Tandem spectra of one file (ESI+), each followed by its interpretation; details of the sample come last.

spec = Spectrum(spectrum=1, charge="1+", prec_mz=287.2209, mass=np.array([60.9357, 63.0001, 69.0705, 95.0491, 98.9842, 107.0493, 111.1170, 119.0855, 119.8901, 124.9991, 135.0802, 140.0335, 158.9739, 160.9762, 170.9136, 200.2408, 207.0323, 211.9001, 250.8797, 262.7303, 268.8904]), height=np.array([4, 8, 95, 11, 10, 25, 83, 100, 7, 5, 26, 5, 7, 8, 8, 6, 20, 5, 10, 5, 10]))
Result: [M+H]+ of C16H30O4, probably 2,2,4-Trimethyl-1,3-pentadienol diisobutyrate, CC(C)C(=O)OCC(C)(C)C(OC(=O)C(C)C)C(C)C. (p = 0.78). tR 135 s.
Ranked candidates for C16H30O4 [M+H]+: 2,2,4-Trimethyl-1,3-pentadienol diisobutyrate, CC(C)C(=O)OCC(C)(C)C(OC(=O)C(C)C)C(C)C 78% | something else 22%
Assigned peaks: 135.0802 C9H11O+ | 119.0855 C9H11+ | 111.1170 C8H15+ | 107.0493 C7H7O+ | 95.0491 C6H7O+ | 69.0705 C5H9+

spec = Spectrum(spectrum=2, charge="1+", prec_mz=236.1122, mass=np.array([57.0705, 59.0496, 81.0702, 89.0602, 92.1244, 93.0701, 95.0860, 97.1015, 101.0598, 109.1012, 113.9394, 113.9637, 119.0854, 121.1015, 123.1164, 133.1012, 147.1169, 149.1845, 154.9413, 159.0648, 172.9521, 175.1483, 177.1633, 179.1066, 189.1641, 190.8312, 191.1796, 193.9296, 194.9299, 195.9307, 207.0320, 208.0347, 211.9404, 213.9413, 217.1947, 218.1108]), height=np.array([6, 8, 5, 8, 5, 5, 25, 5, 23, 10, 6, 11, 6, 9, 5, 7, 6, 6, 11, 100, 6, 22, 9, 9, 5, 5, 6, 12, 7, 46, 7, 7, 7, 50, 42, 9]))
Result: Ion formula probably C9H18NO6+. tR 135 s.

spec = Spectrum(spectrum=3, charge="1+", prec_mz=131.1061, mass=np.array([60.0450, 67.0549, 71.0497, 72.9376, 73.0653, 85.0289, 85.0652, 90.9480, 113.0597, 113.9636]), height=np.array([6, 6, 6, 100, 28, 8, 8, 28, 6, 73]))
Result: Ion C7H15O2+, likely [M+H]+ of C7H14O2; structure open. Some main peaks are unassigned, so the spectrum may be mixed. tR 136 s.

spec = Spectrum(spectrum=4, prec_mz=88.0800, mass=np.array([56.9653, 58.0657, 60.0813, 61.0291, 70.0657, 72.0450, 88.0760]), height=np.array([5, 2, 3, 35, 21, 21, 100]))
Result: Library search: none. Formula: undetermined. tR 135 s.

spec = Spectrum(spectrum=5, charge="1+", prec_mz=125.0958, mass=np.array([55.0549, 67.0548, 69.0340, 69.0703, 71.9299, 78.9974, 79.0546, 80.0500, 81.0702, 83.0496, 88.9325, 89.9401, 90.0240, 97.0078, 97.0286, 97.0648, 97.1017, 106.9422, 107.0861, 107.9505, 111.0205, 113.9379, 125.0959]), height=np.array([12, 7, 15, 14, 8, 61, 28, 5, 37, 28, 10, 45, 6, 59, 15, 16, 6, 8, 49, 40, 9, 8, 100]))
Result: Ion formula C8H13O+; adduct and structure open. A better scan would help confirm this. tR 137 s.

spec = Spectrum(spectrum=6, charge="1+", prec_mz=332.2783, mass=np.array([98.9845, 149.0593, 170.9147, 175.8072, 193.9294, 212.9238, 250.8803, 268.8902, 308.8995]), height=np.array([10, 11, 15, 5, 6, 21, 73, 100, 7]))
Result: Ion formula probably C18H38NO4+. A better scan would help confirm this. Some main peaks are unassigned, so the spectrum may be mixed. tR 133 s.

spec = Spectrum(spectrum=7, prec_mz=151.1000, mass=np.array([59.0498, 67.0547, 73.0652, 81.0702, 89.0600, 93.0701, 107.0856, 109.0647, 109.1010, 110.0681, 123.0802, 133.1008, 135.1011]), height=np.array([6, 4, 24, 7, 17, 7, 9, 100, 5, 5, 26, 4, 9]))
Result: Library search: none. Formula: undetermined. By mass alone: 123.0802 C8H11O+, 109.0647 C7H9O+, 107.0856 C8H11+, 93.0701 C7H9+, 81.0702 C6H9+. tR 133 s.

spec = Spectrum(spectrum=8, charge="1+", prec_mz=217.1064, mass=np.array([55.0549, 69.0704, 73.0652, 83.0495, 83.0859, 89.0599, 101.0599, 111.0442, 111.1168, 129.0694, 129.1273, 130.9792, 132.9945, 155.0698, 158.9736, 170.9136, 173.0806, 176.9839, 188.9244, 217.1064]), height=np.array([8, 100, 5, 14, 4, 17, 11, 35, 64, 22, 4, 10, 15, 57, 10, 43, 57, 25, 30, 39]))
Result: Ion C10H17O5+, likely [M+H]+ of C10H16O5; structure open. (p = 0.86). tR 137 s.
Ranked candidates: Lactone G (AA-DEG), O=C1CCCCC(=O)OCCOCCO1 as [M+H]+ 30% | bis(2-hydroxyethyl) hexanedioate, O=C(CCCCC(=O)OCCO)OCCO as [M+H-H2O]+ 10% | 6-[2-(2-hydroxyethoxy)ethoxy]-6-oxohexanoic acid, O=C(O)CCCCC(=O)OCCOCCO as [M+H-H2O]+ 3% | something else 57%
Assigned peaks: 217.1064 precursor | 173.0806 C8H13O4+ | 155.0698 C8H11O3+ | 129.1273 C8H17O+ | 111.1168 C8H15+ | 111.0442 C6H7O2+ | 101.0599 C5H9O2+ | 89.0599 C4H9O2+ | 83.0859 C6H11+ | 83.0495 C5H7O+ | 73.0652 C4H9O+ | 69.0704 C5H9+ | 55.0549 C4H7+

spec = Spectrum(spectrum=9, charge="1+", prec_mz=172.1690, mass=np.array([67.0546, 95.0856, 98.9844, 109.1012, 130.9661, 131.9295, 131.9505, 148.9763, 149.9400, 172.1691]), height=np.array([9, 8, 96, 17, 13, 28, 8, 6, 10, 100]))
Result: Ion formula probably C10H22NO+. Some main peaks are unassigned, so the spectrum may be mixed. tR 139 s.

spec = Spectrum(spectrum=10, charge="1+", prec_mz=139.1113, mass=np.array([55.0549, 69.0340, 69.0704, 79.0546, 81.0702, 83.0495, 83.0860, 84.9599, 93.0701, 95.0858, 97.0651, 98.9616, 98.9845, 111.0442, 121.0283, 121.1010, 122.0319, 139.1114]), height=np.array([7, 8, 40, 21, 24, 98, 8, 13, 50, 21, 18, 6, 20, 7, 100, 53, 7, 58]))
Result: Ion C9H15O+, likely [M+H]+ of C9H14O; structure open. (p = 0.75). tR 139 s.
Ranked candidates for C9H14O [M+H]+: Isophorone, CC1=CC(=O)CC(C)(C)C1 4% | 7-methylocta-1,6-dien-3-one, C=CC(=O)CCC=C(C)C 4% | Trans,cis-2,6-Nonadienal, CCC=CCCC=CC=O 3% | something else 89%
Assigned peaks: 139.1114 precursor | 121.1010 C9H13+ | 97.0651 C6H9O+ | 95.0858 C7H11+ | 93.0701 C7H9+ | 83.0860 C6H11+ | 83.0495 C5H7O+ | 81.0702 C6H9+ | 79.0546 C6H7+ | 69.0704 C5H9+ | 69.0340 C4H5O+ | 55.0549 C4H7+

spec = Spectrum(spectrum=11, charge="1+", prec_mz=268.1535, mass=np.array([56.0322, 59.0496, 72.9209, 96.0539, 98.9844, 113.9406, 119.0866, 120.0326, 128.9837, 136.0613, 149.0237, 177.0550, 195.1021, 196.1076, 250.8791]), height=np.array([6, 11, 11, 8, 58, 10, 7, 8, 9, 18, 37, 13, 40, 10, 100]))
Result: Ion formula probably C14H22NO4+. A better scan would help confirm this. Some main peaks are unassigned, so the spectrum may be mixed. tR 139 s.

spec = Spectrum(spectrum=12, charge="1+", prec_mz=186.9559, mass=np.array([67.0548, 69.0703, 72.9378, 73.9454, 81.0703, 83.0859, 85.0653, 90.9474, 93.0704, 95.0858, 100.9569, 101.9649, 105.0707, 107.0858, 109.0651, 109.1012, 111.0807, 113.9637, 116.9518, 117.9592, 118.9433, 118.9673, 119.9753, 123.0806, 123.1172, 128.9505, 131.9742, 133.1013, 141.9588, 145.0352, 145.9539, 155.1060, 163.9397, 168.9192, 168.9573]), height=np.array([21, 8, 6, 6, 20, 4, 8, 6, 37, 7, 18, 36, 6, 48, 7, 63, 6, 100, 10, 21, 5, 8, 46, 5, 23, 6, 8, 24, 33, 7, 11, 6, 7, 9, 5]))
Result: Likely inorganic or metal-containing ion. (p = 0.80). tR 135 s.

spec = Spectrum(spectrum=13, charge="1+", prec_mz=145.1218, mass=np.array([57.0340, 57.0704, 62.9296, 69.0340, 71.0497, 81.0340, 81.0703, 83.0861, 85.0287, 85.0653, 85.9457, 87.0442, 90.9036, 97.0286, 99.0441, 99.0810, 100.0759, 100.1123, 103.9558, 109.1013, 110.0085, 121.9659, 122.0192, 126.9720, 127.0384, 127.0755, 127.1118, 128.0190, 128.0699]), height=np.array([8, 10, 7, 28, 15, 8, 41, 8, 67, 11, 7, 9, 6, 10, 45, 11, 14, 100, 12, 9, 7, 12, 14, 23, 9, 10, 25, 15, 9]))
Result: Ion C8H17O2+, likely [M+H]+ of C8H16O2; structure open. Some main peaks are unassigned, so the spectrum may be mixed. tR 134 s.

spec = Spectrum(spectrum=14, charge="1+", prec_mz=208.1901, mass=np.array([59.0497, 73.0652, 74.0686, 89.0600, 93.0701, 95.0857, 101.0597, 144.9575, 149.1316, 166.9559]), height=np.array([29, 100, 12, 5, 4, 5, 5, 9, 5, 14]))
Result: Ion C10H26NO3+, likely [M+NH4]+ of C10H22O3; structure open. (p = 0.87). tR 137 s.
Assigned peaks: 101.0597 C5H9O2+ | 95.0857 C7H11+ | 93.0701 C7H9+ | 89.0600 C4H9O2+ | 73.0652 C4H9O+ | 59.0497 C3H7O+

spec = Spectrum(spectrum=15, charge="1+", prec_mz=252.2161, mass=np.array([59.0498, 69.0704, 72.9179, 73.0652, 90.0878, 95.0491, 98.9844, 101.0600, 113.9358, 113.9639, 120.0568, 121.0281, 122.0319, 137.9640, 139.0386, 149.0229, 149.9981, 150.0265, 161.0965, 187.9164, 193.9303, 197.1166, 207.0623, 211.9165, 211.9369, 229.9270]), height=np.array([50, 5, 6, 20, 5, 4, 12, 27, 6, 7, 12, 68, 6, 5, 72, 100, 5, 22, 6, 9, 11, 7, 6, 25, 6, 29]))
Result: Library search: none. Formula: undetermined. tR 134 s.

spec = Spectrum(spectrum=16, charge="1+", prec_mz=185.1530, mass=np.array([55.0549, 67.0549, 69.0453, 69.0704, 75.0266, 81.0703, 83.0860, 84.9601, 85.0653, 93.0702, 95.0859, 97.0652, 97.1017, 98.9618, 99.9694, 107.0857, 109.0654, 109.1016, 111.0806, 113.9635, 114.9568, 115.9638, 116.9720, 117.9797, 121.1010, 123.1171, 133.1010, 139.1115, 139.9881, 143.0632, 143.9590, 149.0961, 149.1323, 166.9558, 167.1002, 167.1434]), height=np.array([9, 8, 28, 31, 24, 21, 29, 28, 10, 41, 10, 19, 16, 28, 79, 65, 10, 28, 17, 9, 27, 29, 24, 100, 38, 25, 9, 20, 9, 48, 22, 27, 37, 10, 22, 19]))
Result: Ion C11H21O2+, likely [M+H]+ of C11H20O2; structure open. Some main peaks are unassigned, so the spectrum may be mixed. tR 136 s.

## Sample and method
Organisms in the study include: Bacteria, Fungi
MS platform: Q Exactive Plus
Material: building material coupon swab
Setting: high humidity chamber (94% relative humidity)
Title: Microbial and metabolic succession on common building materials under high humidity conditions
